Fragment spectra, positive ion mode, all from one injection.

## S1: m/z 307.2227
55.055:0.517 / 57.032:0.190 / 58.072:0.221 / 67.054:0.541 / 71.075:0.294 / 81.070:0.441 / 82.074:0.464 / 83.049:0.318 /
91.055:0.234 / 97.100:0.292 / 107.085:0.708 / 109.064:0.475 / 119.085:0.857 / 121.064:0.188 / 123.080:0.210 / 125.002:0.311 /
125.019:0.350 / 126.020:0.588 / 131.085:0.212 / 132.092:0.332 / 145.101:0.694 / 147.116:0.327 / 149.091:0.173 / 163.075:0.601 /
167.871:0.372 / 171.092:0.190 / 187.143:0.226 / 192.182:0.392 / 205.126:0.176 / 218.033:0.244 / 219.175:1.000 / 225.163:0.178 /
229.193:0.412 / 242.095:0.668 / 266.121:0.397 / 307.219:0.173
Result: By mass alone: 149.091 C5H13N2O3+, 107.085 C8H11+, 97.100 C7H13+, 81.070 C6H9+, 67.054 C5H7+, 57.032 C3H5O+, 55.055 C4H7+. No formula scored well. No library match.

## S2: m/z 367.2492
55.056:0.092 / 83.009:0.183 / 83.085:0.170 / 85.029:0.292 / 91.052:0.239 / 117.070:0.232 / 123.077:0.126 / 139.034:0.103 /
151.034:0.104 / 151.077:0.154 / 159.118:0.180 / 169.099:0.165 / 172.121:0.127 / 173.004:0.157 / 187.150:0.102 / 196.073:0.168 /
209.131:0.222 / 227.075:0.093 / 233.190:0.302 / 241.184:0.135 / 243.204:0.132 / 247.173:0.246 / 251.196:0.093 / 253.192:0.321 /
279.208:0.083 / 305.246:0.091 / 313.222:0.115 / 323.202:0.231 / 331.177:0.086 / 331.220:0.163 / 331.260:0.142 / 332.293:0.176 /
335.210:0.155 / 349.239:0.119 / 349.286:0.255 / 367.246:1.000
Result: Losses from the precursor: H2O to 349.239. By mass alone: 159.118 C12H15+, 117.070 C9H9+, 85.029 C4H5O2+, 83.085 C6H11+. No formula scored well. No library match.

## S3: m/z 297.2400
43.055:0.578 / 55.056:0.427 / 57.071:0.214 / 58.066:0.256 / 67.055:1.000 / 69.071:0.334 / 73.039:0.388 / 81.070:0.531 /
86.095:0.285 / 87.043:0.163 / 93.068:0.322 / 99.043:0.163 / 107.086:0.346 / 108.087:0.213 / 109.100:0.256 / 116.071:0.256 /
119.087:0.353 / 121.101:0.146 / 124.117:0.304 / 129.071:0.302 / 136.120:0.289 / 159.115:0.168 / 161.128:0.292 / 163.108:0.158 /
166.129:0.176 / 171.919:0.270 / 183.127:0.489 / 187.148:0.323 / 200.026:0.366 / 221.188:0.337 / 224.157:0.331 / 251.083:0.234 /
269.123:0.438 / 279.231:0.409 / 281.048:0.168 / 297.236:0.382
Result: Losses from the precursor: H2O to 279.231. By mass alone: 121.101 C9H13+, 87.043 C4H7O2+, 81.070 C6H9+, 73.039 C2H5N2O+, 67.055 C5H7+, 58.066 C3H8N+, 43.055 C3H7+. No formula scored well. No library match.

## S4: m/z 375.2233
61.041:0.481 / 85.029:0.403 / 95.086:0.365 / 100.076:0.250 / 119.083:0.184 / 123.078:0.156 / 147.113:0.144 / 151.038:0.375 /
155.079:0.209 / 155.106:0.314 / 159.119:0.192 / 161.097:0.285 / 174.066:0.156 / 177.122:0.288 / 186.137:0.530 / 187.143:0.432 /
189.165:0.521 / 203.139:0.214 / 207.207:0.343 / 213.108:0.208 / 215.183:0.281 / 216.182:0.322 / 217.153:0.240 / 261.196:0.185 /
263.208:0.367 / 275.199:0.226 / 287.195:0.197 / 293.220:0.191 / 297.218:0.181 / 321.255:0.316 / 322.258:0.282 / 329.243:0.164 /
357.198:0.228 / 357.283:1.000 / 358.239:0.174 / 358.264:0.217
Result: By mass alone: 95.086 C7H11+, 85.029 C4H5O2+. No formula scored well. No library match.

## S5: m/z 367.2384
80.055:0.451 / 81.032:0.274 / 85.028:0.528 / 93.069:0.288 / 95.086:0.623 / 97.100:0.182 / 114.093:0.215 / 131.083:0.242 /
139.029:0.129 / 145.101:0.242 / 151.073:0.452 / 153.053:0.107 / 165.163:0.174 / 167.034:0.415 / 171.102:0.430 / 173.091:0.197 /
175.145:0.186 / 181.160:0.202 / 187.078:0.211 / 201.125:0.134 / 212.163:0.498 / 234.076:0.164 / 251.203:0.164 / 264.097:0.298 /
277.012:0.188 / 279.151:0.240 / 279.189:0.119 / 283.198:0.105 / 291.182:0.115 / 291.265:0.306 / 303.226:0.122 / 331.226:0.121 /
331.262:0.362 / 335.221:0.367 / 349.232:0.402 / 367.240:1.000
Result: Tentative composition C23H31N2O2+.

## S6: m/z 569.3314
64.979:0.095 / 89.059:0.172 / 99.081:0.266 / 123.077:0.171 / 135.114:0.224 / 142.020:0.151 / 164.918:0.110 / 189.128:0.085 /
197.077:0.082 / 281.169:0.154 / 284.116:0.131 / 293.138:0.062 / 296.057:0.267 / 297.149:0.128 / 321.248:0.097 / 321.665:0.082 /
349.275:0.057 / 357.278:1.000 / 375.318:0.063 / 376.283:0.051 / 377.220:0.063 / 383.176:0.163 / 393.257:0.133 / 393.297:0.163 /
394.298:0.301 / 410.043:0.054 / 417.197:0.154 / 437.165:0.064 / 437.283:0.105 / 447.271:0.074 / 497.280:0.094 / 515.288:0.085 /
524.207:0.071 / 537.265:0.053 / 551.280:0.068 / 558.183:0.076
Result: Losses from the precursor: C6H8O6 to 393.297. By mass alone: 99.081 C6H11O+, 89.059 C4H9O2+. Commonly read as 89.059 (polyethylene glycol unit), though other structures fit. No formula scored well. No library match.

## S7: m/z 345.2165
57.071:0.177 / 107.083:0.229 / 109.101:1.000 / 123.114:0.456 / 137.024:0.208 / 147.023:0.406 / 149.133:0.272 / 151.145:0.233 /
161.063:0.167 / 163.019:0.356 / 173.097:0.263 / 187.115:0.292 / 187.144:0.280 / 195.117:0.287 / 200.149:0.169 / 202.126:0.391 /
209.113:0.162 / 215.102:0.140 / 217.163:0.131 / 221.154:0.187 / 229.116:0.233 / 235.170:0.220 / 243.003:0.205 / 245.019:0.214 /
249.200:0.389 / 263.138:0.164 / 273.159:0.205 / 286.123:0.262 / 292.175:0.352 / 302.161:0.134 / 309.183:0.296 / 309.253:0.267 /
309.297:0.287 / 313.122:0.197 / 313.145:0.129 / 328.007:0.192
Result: By mass alone: 149.133 C11H17+, 109.101 C8H13+. No formula scored well. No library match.

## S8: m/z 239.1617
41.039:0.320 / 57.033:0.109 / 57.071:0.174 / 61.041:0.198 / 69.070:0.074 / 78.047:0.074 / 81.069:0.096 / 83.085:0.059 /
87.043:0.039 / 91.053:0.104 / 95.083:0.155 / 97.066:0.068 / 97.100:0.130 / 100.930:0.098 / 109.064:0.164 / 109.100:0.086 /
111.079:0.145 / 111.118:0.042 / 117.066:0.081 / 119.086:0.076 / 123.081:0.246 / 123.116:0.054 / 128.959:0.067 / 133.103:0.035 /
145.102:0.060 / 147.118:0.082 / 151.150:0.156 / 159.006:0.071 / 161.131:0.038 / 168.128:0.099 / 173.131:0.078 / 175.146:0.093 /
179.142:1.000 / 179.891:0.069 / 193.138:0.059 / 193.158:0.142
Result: By mass alone: 97.100 C7H13+, 83.085 C6H11+, 81.069 C6H9+, 69.070 C5H9+, 57.071 C4H9+, 57.033 C3H5O+, 41.039 C3H5+. No formula scored well. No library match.

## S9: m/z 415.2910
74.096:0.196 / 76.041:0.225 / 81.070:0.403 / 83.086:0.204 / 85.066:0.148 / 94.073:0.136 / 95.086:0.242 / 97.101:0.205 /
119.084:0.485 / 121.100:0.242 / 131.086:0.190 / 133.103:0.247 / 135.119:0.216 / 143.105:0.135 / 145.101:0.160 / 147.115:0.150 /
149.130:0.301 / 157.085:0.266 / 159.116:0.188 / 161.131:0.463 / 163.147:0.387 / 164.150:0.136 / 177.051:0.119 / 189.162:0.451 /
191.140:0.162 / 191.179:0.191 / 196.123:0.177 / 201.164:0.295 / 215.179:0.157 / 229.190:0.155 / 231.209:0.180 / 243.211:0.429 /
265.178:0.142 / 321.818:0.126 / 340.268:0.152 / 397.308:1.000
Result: By mass alone: 145.101 C11H13+, 131.086 C10H11+, 97.101 C7H13+, 95.086 C7H11+, 83.086 C6H11+, 81.070 C6H9+, 74.096 C4H12N+. No formula scored well. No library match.

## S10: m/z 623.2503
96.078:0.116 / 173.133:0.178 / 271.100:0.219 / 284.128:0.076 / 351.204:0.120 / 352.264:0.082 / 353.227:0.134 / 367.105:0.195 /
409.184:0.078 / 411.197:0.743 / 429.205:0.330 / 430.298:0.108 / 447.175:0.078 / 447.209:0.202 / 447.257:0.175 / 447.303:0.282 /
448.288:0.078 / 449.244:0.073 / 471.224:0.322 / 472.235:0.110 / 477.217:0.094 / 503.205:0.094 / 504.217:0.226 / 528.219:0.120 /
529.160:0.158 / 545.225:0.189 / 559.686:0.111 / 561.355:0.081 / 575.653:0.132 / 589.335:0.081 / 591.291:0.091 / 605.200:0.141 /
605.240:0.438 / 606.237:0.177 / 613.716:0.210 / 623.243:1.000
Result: Losses from the precursor: H2O to 605.240. By mass alone: 173.133 C13H17+. Formula candidates: C32H41ClN2NaO7+ 0.17; C35H35N4O7+ 0.12. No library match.

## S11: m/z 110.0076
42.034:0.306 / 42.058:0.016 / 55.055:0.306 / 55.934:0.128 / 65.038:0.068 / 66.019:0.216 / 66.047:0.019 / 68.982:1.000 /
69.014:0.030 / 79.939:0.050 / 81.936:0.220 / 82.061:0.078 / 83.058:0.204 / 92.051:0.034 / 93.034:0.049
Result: Likely inorganic or metal-containing ion.

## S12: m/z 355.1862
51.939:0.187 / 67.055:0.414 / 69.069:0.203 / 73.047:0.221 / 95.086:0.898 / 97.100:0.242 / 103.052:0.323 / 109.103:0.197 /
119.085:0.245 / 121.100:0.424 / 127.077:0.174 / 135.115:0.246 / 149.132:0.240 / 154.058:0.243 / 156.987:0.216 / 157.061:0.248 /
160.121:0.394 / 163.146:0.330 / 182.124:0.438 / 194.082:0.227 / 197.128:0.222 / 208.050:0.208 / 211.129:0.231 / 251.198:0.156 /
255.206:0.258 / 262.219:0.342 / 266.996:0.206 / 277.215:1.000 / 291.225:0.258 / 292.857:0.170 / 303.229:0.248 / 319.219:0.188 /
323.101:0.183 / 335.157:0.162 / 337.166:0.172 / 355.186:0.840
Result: By mass alone: 149.132 C11H17+, 119.085 C9H11+, 97.100 C7H13+, 95.086 C7H11+, 69.069 C5H9+, 67.055 C5H7+. No formula scored well. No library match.

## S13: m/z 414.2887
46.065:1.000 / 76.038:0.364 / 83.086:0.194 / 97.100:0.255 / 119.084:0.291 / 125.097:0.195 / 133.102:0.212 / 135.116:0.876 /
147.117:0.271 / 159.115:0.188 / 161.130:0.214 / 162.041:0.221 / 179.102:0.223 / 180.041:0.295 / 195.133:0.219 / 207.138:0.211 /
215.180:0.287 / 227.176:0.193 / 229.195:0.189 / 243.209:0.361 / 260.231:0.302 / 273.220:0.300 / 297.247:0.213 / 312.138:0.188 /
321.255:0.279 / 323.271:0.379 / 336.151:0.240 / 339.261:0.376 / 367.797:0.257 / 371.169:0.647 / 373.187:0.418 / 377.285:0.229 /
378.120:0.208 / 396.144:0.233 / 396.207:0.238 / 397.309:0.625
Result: By mass alone: 147.117 C11H15+, 97.100 C7H13+, 83.086 C6H11+, 46.065 C2H8N+. No formula scored well. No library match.

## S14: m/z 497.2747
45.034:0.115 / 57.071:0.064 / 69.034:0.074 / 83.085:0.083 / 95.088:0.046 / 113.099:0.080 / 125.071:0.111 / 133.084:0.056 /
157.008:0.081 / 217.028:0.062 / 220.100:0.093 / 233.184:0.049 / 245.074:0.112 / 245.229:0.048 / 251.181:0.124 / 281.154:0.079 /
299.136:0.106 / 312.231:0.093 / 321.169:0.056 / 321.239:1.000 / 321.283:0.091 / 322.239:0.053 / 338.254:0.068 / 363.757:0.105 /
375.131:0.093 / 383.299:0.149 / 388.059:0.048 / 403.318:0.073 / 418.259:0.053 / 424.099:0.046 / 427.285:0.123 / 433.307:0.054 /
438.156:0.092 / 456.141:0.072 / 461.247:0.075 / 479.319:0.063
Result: Tentative composition C26H41O9+. Some main peaks are unassigned, so the spectrum may be mixed.

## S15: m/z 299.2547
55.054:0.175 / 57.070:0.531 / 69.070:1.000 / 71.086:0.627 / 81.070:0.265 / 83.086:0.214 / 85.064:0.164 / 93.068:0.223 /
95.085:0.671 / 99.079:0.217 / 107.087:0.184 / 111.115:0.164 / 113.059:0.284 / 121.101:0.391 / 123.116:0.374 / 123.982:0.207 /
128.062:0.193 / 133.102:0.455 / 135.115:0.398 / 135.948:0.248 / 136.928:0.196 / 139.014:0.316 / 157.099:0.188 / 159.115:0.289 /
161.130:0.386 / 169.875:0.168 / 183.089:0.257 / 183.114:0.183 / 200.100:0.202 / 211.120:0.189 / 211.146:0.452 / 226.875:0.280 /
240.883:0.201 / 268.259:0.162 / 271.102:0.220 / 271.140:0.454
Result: By mass alone: 95.085 C7H11+, 83.086 C6H11+, 81.070 C6H9+, 71.086 C5H11+, 69.070 C5H9+, 57.070 C4H9+, 55.054 C4H7+. No formula scored well. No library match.

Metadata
Source: Homo sapiens
Mass spectrometer: 6545 Q-TOF LC/MS
Study: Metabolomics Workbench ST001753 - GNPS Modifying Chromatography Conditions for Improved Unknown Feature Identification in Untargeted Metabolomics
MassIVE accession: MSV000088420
